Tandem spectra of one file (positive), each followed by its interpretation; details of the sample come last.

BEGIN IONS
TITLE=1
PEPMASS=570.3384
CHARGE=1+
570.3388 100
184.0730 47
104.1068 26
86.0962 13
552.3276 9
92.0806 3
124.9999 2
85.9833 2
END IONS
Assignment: A weak lead: LPC 18:1;O3, C26H52NO10P, [M+H]+. Observed at 11.1 min.
Fragment ions: 570.3388 C26H53NO10P+ (precursor); 552.3276 C26H51NO9P+ (H2O lost); 184.0730 C5H15NO4P+; 104.1068 C5H14NO+; 86.0962 C5H12N+

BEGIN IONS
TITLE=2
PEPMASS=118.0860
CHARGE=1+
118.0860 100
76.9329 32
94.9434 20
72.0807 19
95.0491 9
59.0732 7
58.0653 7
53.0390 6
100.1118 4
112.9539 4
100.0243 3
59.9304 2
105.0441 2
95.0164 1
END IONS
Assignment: The ion is C5H12NO2+. Observed at 12.2 min.

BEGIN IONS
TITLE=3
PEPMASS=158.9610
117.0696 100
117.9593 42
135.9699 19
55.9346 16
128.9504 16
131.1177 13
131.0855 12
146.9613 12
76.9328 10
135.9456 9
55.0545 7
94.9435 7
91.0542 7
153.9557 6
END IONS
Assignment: Reads as inorganic or metal-containing ion. Observed at 12.4 min.

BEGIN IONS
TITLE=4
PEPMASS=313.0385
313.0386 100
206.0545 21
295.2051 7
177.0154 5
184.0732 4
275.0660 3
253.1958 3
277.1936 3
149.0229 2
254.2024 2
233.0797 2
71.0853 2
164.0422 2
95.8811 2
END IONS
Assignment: Fragments with one fitting formula: 71.0853 C5H11+. Formula: undetermined. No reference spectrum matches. Observed at 11.3 min.

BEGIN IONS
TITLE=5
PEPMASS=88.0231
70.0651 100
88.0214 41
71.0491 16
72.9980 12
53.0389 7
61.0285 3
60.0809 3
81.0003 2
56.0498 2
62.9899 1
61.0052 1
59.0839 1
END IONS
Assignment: Formula: undetermined. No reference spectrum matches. Observed at 12.8 min.

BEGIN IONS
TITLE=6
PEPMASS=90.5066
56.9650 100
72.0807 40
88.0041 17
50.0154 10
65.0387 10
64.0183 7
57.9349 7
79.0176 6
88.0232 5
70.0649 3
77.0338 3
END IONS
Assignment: Formula: undetermined. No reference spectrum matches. Observed at 12.7 min.

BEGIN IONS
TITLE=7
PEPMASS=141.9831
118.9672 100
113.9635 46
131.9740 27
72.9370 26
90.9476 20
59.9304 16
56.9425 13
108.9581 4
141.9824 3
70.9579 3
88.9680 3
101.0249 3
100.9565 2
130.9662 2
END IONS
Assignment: Reads as inorganic or metal-containing ion. Observed at 12.4 min.

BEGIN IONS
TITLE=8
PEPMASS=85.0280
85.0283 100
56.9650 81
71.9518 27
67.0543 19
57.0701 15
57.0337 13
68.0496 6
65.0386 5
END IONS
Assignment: Likely formula C4H4O2 ([M+H]+, ion C4H5O2+). Observed at 11.2 min.

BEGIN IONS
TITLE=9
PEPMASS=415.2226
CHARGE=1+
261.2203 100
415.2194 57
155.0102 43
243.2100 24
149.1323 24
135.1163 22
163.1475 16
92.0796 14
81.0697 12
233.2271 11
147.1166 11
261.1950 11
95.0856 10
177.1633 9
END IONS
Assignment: Fragments with one fitting formula: 163.1475 C12H19+, 149.1323 C11H17+, 147.1166 C11H15+, 135.1163 C10H15+, 95.0856 C7H11+, 81.0697 C6H9+. Formula: undetermined. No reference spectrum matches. Observed at 12.6 min.

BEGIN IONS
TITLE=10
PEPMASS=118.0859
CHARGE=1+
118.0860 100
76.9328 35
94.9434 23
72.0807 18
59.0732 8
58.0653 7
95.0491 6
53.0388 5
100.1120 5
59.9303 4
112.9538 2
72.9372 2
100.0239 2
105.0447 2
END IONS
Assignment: The ion is C5H12NO2+. Observed at 11.6 min.

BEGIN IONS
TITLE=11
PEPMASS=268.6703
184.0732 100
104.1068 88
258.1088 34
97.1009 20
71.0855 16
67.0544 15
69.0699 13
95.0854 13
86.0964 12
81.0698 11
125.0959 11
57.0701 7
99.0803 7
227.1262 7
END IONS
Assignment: Fragments with one fitting formula: 67.0544 C5H7+, 57.0701 C4H9+. Formula: undetermined. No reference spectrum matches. Observed at 12.1 min.

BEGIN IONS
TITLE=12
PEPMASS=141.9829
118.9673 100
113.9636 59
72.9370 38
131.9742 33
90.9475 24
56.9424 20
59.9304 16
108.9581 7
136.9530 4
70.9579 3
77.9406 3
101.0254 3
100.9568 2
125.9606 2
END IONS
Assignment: Reads as inorganic or metal-containing ion. Observed at 11.8 min.

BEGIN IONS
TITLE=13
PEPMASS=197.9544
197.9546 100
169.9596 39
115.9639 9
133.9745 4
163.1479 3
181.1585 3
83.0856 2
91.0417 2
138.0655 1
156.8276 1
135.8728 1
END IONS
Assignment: Likely formula C7H4BrNO ([M+H]+, ion C7H5BrNO+). Observed at 12.6 min.
Possible structures for C7H4BrNO [M+H]+ (probability): 17% 1-bromo-4-isocyanatobenzene, O=C=Nc1ccc(Br)cc1; 7% 2-bromofuro[3,4-b]pyridine, Brc1ccc2cocc2n1; 4% 2-bromo-6-ethynylpyridin-3-ol, C#Cc1ccc(O)c(Br)n1; 72% other
Fragment ions: 197.9546 C7H5BrNO+ (precursor); 169.9596 C6H5BrN+ (CO lost)

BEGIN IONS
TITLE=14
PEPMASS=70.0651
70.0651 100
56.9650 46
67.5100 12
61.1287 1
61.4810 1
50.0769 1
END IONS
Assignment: The ion is C4H8N+. May be an in-source fragment. Observed at 11.4 min.

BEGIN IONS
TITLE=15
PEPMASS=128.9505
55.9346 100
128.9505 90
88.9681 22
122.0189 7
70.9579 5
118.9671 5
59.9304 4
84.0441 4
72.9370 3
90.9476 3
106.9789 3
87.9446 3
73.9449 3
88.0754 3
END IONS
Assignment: Reads as inorganic or metal-containing ion. Observed at 12.2 min.

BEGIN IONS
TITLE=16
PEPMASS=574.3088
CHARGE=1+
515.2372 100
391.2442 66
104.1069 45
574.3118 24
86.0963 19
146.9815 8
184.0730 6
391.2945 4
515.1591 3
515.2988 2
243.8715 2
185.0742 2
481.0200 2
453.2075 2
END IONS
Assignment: A weak lead: LPC 18:2;O2, C26H50NO9P, [M+Na]+. Observed at 12.4 min.
Fragment ions: 574.3118 C26H50NNaO9P+ (precursor); 515.2372 C23H41NaO9P+ (C3H9N lost); 391.2442 C21H36NaO5+; 146.9815 C2H5NaO4P+; 104.1069 C5H14NO+; 86.0963 C5H12N+

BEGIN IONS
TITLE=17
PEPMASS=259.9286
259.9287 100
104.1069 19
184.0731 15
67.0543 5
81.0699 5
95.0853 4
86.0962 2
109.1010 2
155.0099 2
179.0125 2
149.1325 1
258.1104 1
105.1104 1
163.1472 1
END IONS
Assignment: Formula: undetermined. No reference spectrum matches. Observed at 12.2 min.

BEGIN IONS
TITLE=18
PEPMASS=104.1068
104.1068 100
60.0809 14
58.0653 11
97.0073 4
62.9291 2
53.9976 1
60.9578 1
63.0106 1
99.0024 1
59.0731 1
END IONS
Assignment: Likely Choline, C[N+](C)(C)CCO (C5H14NO, [M]+). Class: Organonitrogen compounds. Observed at 11.3 min.
Possible structures for C5H14NO [M]+ (probability): 71% Choline, C[N+](C)(C)CCO; 29% other
Fragment ions: 104.1068 C5H14NO+ (precursor); 60.0809 C3H10N+ protonated trimethylamine; 58.0653 C3H8N+ dimethyliminium

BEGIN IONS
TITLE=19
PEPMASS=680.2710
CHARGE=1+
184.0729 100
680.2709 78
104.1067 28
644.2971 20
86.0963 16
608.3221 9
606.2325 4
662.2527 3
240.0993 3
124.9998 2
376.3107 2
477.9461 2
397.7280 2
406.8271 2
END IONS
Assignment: Fragments with one fitting formula: 104.1067 C5H14NO+, 86.0963 C5H12N+. Commonly read as 104.1067 (choline), though other structures fit. Formula: undetermined. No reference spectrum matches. Observed at 11.6 min.

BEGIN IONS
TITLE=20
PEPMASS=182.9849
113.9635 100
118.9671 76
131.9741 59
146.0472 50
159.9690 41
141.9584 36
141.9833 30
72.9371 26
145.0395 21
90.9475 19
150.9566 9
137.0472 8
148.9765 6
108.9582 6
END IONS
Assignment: Reads as inorganic or metal-containing ion. Observed at 12.5 min.

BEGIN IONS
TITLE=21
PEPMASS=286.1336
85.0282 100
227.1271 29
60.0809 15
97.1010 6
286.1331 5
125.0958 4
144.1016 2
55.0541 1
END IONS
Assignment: Fragments with one fitting formula: 85.0282 C4H5O2+, 60.0809 C3H10N+. Commonly read as 85.0282 (the acylcarnitine marker), though other structures fit. Formula: undetermined. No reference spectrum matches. Observed at 11.1 min.

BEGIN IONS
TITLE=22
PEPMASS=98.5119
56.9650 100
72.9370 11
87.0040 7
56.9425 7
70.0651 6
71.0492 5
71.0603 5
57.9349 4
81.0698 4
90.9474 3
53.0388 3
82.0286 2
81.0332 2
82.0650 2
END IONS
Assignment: Formula: undetermined. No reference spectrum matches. Observed at 11.3 min.

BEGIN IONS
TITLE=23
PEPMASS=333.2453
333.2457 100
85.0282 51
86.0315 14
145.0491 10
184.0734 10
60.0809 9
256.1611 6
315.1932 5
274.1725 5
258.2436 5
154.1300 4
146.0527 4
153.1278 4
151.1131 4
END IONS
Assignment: Fragments with one fitting formula: 85.0282 C4H5O2+, 60.0809 C3H10N+. Commonly read as 85.0282 (the acylcarnitine marker), though other structures fit. Formula: undetermined. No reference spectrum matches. Observed at 11.9 min.

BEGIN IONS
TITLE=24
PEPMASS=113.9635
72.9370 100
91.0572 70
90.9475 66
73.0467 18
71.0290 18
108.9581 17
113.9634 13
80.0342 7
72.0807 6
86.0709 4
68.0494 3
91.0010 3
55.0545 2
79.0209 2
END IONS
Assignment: Likely iron adduct ion: FeC2H4NO+. Observed at 11.2 min.

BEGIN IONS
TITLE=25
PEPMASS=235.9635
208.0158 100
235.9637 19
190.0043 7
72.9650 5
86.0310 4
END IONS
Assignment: The ion is C9H5Cl2NNaO+. Another ion of the same compound would help confirm this. Much of the strong signal is not assigned to this ion. Observed at 11.3 min.

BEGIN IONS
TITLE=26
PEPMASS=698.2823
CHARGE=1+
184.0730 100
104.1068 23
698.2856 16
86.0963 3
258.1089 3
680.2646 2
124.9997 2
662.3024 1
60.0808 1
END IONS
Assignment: Fragments with one fitting formula: 104.1068 C5H14NO+. Commonly read as 104.1068 (choline), though other structures fit. Tentative formulas, best first: C27H49NNaO18+, score 0.41. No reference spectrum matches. Observed at 11.9 min.

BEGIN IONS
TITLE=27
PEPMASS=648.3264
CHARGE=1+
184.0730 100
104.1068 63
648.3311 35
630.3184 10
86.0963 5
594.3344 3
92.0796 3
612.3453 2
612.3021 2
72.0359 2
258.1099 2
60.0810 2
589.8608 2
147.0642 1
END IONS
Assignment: Fragments with one fitting formula: 104.1068 C5H14NO+, 86.0963 C5H12N+. Commonly read as 104.1068 (choline), though other structures fit. Tentative formulas, best first: C36H46N3O8+, score 0.29. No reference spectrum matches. Observed at 12.1 min.

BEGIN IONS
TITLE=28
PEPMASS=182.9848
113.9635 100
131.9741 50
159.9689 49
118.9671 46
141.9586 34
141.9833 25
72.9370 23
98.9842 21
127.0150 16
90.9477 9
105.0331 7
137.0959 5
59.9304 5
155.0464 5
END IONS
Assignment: Likely iron adduct ion: FeC5H7N2O2+. Observed at 11.7 min.

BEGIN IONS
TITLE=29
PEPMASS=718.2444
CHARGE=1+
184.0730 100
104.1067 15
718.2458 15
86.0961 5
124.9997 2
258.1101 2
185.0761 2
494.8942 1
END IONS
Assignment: Fragments with one fitting formula: 104.1067 C5H14NO+, 86.0961 C5H12N+. Commonly read as 104.1067 (choline), though other structures fit. Tentative formulas, best first: C36H41NNaO13+, score 0.16. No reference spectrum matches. Observed at 12.7 min.

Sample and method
Source: Homo sapiens
Method: LC-MS/MS positive, data-dependent MS2 setting IE2
Material: plasma
Data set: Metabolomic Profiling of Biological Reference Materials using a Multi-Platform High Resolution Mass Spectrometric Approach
